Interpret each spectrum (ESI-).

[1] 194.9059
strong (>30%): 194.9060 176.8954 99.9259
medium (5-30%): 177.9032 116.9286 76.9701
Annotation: Reads as inorganic or metal-containing ion. RT 1106 s. Collision energy 77.

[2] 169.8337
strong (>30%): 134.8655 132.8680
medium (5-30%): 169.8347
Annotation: Reads as inorganic or metal-containing ion. A better scan would help confirm this. RT 1106 s. Collision energy 77.

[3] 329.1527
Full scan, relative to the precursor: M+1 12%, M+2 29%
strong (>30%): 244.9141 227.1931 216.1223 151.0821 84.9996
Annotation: The ion is C17H26ClO4-. Another ion of the same compound would help confirm this. Some main peaks are unassigned, so the spectrum may be mixed. RT 1106 s. Collision energy 77.

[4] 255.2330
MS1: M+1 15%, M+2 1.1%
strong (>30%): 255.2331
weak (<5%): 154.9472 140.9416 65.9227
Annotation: The ion is C16H31O2-. RT 1106 s. Collision energy 77.

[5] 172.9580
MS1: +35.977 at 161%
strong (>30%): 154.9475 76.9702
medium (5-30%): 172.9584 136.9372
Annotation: Tentative composition C2H5O5S2-. A better scan would help confirm this. RT 1106 s. Collision energy 77.
Fragment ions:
  76.9702: CHO2S- (CH4O3S lost)
  136.9372: C2HO3S2- (2 H2O lost)
  154.9475: C2H3O4S2- (H2O lost)
  172.9584: precursor

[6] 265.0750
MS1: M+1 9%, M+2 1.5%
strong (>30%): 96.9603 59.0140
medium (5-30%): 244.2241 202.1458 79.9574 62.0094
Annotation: Tentative composition C10H17O6S-. RT 1107 s. Collision energy 77.
Fragment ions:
  59.0140: C2H3O2-
  96.9603: HO4S-

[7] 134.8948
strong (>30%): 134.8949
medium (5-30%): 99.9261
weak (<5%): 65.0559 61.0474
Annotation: Reads as inorganic or metal-containing ion. A better scan would help confirm this. RT 1107 s. Collision energy 77.

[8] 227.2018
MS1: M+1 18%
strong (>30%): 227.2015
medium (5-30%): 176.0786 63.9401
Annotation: The ion is C14H27O2-. A better scan would help confirm this. RT 1107 s. Collision energy 77.

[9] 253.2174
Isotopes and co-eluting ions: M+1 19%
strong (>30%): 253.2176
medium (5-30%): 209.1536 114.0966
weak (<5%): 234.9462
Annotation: The ion is C16H29O2-. A better scan would help confirm this. RT 1108 s. Collision energy 77.

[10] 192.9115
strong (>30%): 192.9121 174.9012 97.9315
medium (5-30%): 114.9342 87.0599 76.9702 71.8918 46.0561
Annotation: Reads as inorganic or metal-containing ion. A better scan would help confirm this. RT 1108 s. Collision energy 77.

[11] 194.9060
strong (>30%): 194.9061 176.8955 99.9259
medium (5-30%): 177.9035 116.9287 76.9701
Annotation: Reads as inorganic or metal-containing ion. RT 1109 s. Collision energy 77.

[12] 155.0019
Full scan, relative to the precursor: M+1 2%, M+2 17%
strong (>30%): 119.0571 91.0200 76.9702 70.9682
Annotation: Tentative composition C3H7O5S-. RT 1109 s. Collision energy 77.

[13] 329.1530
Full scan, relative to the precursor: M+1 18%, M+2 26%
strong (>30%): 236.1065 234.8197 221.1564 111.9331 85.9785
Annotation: The ion is C17H26ClO4-. Another ion of the same compound would help confirm this. RT 1110 s. Collision energy 77.

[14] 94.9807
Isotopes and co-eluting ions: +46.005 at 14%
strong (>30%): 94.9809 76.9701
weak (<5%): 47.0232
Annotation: The ion is CH3O3S-. A better scan would help confirm this. RT 1110 s. Collision energy 77.
Ranked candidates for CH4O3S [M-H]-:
  Methanesulfonic acid, CS(=O)(=O)O, p=23%
  C=S(=O)(O)O, p=4%
  other, p=73%
Fragment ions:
  76.9701: CHO2S- (H2O lost)
  94.9809: precursor

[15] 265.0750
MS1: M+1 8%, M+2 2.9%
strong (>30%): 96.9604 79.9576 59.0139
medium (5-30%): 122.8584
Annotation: Tentative composition C10H17O6S-. RT 1110 s. Collision energy 77.
Fragment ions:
  59.0139: C2H3O2-
  96.9604: HO4S-

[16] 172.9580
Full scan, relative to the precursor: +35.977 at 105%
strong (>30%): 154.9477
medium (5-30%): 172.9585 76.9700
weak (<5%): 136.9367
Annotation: Tentative composition C2H5O5S2-. A better scan would help confirm this. RT 1110 s. Collision energy 77.
Fragment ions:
  76.9700: CHO2S- (CH4O3S lost)
  136.9367: C2HO3S2- (2 H2O lost)
  154.9477: C2H3O4S2- (H2O lost)
  172.9585: precursor

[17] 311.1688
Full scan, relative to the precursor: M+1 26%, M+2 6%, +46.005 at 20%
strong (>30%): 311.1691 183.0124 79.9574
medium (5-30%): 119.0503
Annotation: Likely C11-LAS, CCCCCCC(CCCC)c1ccc(S(=O)(=O)O)cc1 or a close isomer (C17H28O3S, [M-H]-). RT 1110 s. Collision energy 77.
Ranked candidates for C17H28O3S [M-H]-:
  C11-LAS, CCCCCCC(CCCC)c1ccc(S(=O)(=O)O)cc1, p=15%
  4-undecylbenzenesulfonic acid, CCCCCCCCCCCc1ccc(S(=O)(=O)O)cc1, p=7%
  4-undecan-2-ylbenzenesulfonic acid, CCCCCCCCCC(C)c1ccc(S(=O)(=O)O)cc1, p=5%
  4-undecan-3-ylbenzenesulfonic acid, CCCCCCCCC(CC)c1ccc(S(=O)(=O)O)cc1, p=4%
  2-undecan-4-ylbenzenesulfonic acid, CCCCCCCC(CCC)c1ccccc1S(=O)(=O)O, p=4%
  other, p=65%
Fragment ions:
  119.0503: C8H7O-
  183.0124: C8H7O3S-
  311.1691: precursor

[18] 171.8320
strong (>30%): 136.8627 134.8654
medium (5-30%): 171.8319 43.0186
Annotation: Reads as inorganic or metal-containing ion. A better scan would help confirm this. RT 1110 s. Collision energy 77.

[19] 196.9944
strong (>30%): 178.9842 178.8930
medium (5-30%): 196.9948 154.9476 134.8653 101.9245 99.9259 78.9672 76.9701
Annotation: Reads as inorganic or metal-containing ion. The spectrum may be mixed. RT 1110 s. Collision energy 77.

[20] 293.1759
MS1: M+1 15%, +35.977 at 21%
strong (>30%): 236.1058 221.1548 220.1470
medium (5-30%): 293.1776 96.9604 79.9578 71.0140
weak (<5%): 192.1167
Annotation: Likely CC(C)(C)C1=CC(O)(CCC(=O)O)C=C(C(C)(C)C)C1=O or a close isomer (C17H26O4, [M-H]-). RT 1111 s. Collision energy 77.
Ranked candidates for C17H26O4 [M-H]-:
  CC(C)(C)C1=CC(O)(CCC(=O)O)C=C(C(C)(C)C)C1=O, p=44%
  other, p=56%
Fragment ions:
  71.0140: C3H3O2-
  220.1470: C14H20O2-•
  221.1548: C14H21O2- (C3H4O2 lost)
  236.1058: C13H16O4-•
  293.1776: precursor

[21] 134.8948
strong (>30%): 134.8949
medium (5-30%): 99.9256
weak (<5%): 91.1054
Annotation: Reads as inorganic or metal-containing ion. A better scan would help confirm this. RT 1111 s. Collision energy 77.

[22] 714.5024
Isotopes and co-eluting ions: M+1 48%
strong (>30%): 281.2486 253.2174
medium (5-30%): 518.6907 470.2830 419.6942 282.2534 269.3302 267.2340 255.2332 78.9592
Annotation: Candidate ion formulas, none certain: C46H69NO3P-, score 0.16. RT 1111 s. Collision energy 77.

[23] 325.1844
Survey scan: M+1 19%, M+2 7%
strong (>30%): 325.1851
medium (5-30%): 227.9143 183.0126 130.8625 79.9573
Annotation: Ion C18H29O3S-, likely [M-H]- of C18H30O3S; structure open. RT 1111 s. Collision energy 77.
Ranked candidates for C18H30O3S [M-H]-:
  2-dodecylbenzenesulfonic acid, CCCCCCCCCCCCc1ccccc1S(=O)(=O)O, p=30%
  4-dodecan-3-ylbenzenesulfonic acid, CCCCCCCCCC(CC)c1ccc(S(=O)(=O)O)cc1, p=5%
  Dodecylbenzenesulfonic acid, CCCCCCCCCCCCc1ccc(S(=O)(=O)O)cc1, p=4%
  2-(4,6,8-trimethylnonan-2-yl)benzenesulfonic acid, CC(C)CC(C)CC(C)CC(C)c1ccccc1S(=O)(=O)O, p=4%
  other, p=57%
Fragment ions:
  183.0126: C8H7O3S-
  325.1851: precursor

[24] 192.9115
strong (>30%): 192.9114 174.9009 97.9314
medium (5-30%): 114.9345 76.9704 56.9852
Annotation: Reads as inorganic or metal-containing ion. A better scan would help confirm this. RT 1112 s. Collision energy 77.

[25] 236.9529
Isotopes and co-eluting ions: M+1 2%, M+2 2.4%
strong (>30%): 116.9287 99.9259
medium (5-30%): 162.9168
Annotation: Reads as metal adduct ion. RT 1112 s. Collision energy 77.

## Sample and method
Organism: Escherichia coli
Instrument: Thermo Orbitrap Exploris 240
Sample metadata: material: bacterial cell pellet; dose: 4x MIC; strain: clinical isolate; time: 2 h
Study: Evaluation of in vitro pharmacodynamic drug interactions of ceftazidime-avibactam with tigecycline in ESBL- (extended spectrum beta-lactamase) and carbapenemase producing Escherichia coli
